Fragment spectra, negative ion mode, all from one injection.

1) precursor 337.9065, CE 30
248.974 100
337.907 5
Likely inorganic or metal-containing ion. This scan alone may not settle the call. Retention 0.3 min.

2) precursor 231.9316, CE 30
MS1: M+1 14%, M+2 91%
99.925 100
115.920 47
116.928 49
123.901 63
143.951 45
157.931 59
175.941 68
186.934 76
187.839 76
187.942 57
Likely inorganic or metal-containing ion. Retention 0.3 min.

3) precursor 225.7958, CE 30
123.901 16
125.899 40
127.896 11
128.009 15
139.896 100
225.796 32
Likely inorganic or metal-containing ion. The spectrum may be mixed. Retention 0.3 min.

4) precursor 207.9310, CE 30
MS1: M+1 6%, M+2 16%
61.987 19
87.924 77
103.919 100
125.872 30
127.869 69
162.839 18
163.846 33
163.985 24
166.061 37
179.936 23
Likely inorganic or metal-containing ion. Retention 0.3 min.

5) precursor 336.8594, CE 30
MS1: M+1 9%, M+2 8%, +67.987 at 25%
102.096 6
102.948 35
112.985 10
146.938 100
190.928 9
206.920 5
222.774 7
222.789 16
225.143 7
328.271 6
Likely inorganic or metal-containing ion. Retention 0.3 min.

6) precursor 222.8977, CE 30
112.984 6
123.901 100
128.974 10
Likely inorganic or metal-containing ion. Retention 0.3 min.

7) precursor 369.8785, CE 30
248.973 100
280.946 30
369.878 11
Likely inorganic or metal-containing ion. Retention 0.4 min.

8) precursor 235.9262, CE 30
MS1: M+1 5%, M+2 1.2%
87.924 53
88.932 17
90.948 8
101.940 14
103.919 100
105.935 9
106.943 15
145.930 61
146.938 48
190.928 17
Likely inorganic or metal-containing ion. Retention 0.4 min.

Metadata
Mass spectrometer: Thermo Q Exactive HF-X Orbitrap
Preparation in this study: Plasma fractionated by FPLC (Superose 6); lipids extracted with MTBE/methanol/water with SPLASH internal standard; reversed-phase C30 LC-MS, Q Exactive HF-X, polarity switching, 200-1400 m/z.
Method: reversed phase C30, polarity switching
Run type: pooled QC
This injection: material: Blood (plasma); chromatography: Reversed phase; Thermo Accucore C30 (150 x 2.1 mm, 2.6 µm); sample source: Plasma VLDL Fraction
Project: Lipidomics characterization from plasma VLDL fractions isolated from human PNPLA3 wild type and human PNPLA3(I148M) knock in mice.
